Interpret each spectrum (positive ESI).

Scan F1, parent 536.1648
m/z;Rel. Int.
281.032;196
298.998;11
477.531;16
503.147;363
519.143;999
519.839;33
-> Reads as siloxane background ion. A better scan would help confirm this. Confidence 0.93. Elutes at 28.7 min.

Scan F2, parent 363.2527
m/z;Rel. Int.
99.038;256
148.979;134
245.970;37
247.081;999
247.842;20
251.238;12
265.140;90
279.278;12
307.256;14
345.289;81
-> Ion formula C22H35O4+; adduct and structure open. A better scan would help confirm this. Much of the strong signal is not assigned to this ion. Elutes at 28.8 min.

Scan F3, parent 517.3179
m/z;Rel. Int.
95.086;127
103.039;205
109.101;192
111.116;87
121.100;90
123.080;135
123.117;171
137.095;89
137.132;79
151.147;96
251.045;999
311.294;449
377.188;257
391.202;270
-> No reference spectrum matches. No formula scored well. Fragments with one fitting formula: 123.117 C9H15+, 111.116 C8H15+, 109.101 C8H13+, 103.039 C4H7O3+, 95.086 C7H11+. Elutes at 28.8 min.

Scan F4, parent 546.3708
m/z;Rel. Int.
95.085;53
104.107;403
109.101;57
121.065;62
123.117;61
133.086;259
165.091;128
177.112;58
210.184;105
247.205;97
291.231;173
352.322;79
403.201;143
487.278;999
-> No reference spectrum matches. No formula scored well. Fragments with one fitting formula: 123.117 C9H15+, 109.101 C8H13+, 104.107 C5H14NO+, 95.085 C7H11+. Elutes at 28.9 min.

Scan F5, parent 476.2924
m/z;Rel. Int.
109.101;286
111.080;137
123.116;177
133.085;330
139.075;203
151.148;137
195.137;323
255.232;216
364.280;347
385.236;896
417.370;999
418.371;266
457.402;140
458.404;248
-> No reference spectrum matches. No formula scored well. Fragments with one fitting formula: 151.148 C11H19+, 123.116 C9H15+, 109.101 C8H13+. Elutes at 29.0 min.

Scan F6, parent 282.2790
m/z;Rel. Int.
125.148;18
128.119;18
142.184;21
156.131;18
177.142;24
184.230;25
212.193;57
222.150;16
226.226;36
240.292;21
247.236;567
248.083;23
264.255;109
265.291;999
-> Ion formula C18H36NO+; adduct and structure open. A better scan would help confirm this. Much of the strong signal is not assigned to this ion. Elutes at 29.2 min.

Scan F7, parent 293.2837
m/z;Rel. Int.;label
97.135;81;
109.135;98;
111.142;69;
123.108;112;
125.129;83;
137.021;69;
149.187;131;
163.196;41;
167.091;223;
177.203;107;
179.112;56;
191.158;328;
205.246;54;
275.274;999;C20H35+ (loss of H2O)
-> Ion formula probably C20H37O+. Confidence 0.75. Elutes at 29.3 min.

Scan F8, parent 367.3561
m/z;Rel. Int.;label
95.085;555;C7H11+
97.101;549;C7H13+
109.101;999;C8H13+
111.117;688;C8H15+
121.101;208;C9H13+
123.117;946;C9H15+
125.132;274;C9H17+
137.132;607;C10H17+
149.132;239;C11H17+
151.148;462;C11H19+
163.148;222;C12H19+
165.163;342;C12H21+
191.179;226;C14H23+ (loss of C10H24O2)
322.309;749;
-> Ion formula probably C24H47O2+. A better scan would help confirm this. Confidence 0.80. Elutes at 29.4 min.

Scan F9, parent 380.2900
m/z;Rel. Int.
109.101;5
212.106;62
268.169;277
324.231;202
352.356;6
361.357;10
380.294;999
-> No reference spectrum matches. Formula candidates: C19H43NO4P+ (71% of fragment height). Elutes at 29.5 min.

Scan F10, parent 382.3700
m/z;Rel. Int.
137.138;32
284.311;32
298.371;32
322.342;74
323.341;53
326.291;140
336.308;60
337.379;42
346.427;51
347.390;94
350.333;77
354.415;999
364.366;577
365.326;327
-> Ion formula C24H48NO2+; adduct and structure open. A better scan would help confirm this. Elutes at 29.6 min.

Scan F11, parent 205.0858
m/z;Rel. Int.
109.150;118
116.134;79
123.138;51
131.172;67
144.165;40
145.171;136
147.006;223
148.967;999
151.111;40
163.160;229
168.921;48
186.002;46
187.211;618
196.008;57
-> Ion formula C12H13O3+; adduct and structure open. A better scan would help confirm this. Much of the strong signal is not assigned to this ion. Elutes at 29.7 min.

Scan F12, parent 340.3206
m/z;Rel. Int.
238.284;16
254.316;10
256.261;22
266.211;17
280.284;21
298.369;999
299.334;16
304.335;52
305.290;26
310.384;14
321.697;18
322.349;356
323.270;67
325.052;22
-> Ion formula C21H42NO2+; adduct and structure open. A better scan would help confirm this. Much of the strong signal is not assigned to this ion. Elutes at 29.7 min.

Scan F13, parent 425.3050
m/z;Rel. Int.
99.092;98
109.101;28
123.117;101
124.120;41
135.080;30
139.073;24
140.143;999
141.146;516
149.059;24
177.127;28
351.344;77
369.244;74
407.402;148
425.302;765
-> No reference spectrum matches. No formula scored well. Fragments with one fitting formula: 140.143 C9H18N+, 123.117 C9H15+, 99.092 C5H11N2+. Elutes at 29.9 min.

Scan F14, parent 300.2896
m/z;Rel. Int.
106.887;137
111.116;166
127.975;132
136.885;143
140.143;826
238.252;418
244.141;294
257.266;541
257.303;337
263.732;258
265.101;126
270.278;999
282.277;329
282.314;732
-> Ion formula probably C18H38NO2+. Elutes at 30.0 min.

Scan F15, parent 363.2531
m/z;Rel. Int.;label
95.085;89;C7H11+
97.101;46;C7H13+
109.101;126;C8H13+
111.117;53;C8H15+
121.101;74;C9H13+
123.117;112;C9H15+
135.116;46;C10H15+
137.132;79;C10H17+
139.000;295;C4H4NaO4+
149.023;593;
149.132;44;C11H17+
251.125;999;C12H20NaO4+ (loss of C8H16)
251.197;313;C14H28NaO2+ (loss of C6H8O2)
345.313;80;
-> Likely Bis(2-ethylhexyl), CCCCC(CC)COC(=O)C=CC(=O)OCC(CC)CCCC or a close isomer (C20H36O4, [M+Na]+). Class: Fatty Acyls. Confidence 0.72. Elutes at 30.0 min.
Candidates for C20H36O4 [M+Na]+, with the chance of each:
  0.36 Bis(2-ethylhexyl), CCCCC(CC)COC(=O)C=CC(=O)OCC(CC)CCCC
  0.07 2-Butenedioic acid (2Z)-, dioctyl ester, CCCCCCCCOC(=O)C=CC(=O)OCCCCCCCC
  0.03 bis(6-methylheptyl) (Z)-but-2-enedioate, CC(C)CCCCCOC(=O)C=CC(=O)OCCCCCC(C)C
  0.54 not listed

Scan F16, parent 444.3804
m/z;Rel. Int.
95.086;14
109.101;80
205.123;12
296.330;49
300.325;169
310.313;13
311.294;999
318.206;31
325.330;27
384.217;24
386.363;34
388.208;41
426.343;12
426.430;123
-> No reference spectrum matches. Formula candidates: C29H50NO2+ (58% of fragment height). The first would be C29H49NO2 as [M+H]+. If C29H50NO2+: fragment formulas: 311.294 C20H39O2+, 300.325 C19H42NO+, 296.330 C20H42N+, 109.101 C8H13+. Elutes at 30.1 min.

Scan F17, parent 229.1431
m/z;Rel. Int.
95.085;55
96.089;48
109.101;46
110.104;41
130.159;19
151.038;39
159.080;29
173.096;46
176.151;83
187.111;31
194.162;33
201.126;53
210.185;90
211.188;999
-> Ion formula probably C12H21O4+. This spectrum alone may not be enough to confirm it. Elutes at 30.2 min.

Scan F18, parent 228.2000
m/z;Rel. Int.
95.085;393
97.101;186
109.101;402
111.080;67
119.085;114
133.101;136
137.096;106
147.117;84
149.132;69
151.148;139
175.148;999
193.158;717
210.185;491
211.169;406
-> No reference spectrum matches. No formula scored well. Elutes at 30.3 min.

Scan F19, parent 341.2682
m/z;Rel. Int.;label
95.085;576;C7H11+
97.101;336;C7H13+
109.101;294;C8H13+
111.117;175;C8H15+
123.117;159;C9H15+
137.132;99;C10H17+
151.148;98;C11H19+ (loss of C9H18O4)
169.158;156;C11H21O+ (loss of C9H16O3)
282.315;110;
295.300;76;
296.294;84;
312.327;77;
324.325;999;
325.985;98;
-> Ion formula probably C20H37O4+. Another ion of the same compound would help confirm this. Confidence 0.69. Elutes at 30.3 min.

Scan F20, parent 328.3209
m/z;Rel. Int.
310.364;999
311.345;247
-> Ion formula C20H42NO2+; adduct and structure open. Much of the strong signal is not assigned to this ion. Elutes at 30.4 min.

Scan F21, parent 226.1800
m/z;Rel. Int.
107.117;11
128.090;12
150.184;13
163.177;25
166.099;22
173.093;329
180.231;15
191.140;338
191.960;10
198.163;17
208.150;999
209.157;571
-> Ion formula probably C13H24NO2+. Much of the strong signal is not assigned to this ion. Elutes at 30.4 min.

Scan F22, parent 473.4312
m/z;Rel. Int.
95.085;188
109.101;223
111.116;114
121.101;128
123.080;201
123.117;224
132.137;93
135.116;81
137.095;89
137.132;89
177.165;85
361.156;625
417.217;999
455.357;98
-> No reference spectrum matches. No formula scored well. Fragments with one fitting formula: 137.132 C10H17+, 132.137 C7H18NO+, 123.117 C9H15+, 121.101 C9H13+, 111.116 C8H15+, 109.101 C8H13+, 95.085 C7H11+. Elutes at 30.5 min.

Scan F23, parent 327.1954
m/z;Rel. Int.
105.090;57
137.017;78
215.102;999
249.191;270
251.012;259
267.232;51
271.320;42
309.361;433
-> Ion formula C21H27O3+; adduct and structure open. A better scan would help confirm this. Elutes at 30.6 min.

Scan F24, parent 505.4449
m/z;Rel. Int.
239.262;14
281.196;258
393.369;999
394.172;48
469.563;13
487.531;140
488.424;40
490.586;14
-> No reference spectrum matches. Formula candidates: C29H61O6+ (57% of fragment height). Elutes at 30.7 min.

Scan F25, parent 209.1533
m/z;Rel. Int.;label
93.070;43;C7H9+ (loss of C6H12O2)
95.085;174;C7H11+ (loss of C6H10O2)
100.112;105;
107.085;84;C8H11+ (loss of C5H10O2)
109.101;62;C8H13+ (loss of C5H8O2)
131.085;39;C10H11+ (loss of C3H10O2)
135.080;37;C9H11O+ (loss of C4H10O)
147.117;35;C11H15+ (loss of C2H6O2)
149.132;112;C11H17+ (loss of C2H4O2)
163.148;72;C12H19+ (loss of CH2O2)
173.132;149;C13H17+ (loss of 2 H2O)
182.190;61;
191.143;165;C13H19O+ (loss of H2O)
209.153;999;precursor
-> C13H21O2+; most likely C13H20O2 as [M+H]+. No structure assigned. Confidence 0.75. Elutes at 30.7 min.

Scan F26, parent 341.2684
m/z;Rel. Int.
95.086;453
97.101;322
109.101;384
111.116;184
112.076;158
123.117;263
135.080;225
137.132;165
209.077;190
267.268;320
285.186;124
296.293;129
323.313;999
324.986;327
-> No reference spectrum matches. No formula scored well. Precursor loses C2H2O3 to 267.268. Fragments with one fitting formula: 137.132 C10H17+, 123.117 C9H15+, 111.116 C8H15+, 109.101 C8H13+, 97.101 C7H13+, 95.086 C7H11+. Elutes at 30.8 min.

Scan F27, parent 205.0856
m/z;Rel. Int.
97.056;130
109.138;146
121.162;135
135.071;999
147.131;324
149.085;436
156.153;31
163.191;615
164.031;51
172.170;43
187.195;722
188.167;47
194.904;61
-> Ion formula probably C12H13O3+. A better scan would help confirm this. Much of the strong signal is not assigned to this ion. Elutes at 30.8 min.

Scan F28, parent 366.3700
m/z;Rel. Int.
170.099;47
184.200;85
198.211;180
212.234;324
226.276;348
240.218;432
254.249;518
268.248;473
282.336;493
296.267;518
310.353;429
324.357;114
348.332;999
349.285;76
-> Ion formula C24H48NO+; adduct and structure open. A better scan would help confirm this. Much of the strong signal is not assigned to this ion. Elutes at 30.9 min.

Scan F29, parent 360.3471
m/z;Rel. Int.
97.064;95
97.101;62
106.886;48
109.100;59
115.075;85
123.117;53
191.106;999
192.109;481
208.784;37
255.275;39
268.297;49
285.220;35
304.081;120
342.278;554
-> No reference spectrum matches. No formula scored well. Fragments with one fitting formula: 123.117 C9H15+, 97.101 C7H13+. Elutes at 30.9 min.

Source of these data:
Organism or sample type: Homo sapiens
Instrument: LTQ Orbitrap Velos
This injection: time: 48 h; method: lipidomics LC-MS/MS, HSST3 column, positive mode; treatment: icMERS-CoV infection; material: primary lung fibroblasts
Title: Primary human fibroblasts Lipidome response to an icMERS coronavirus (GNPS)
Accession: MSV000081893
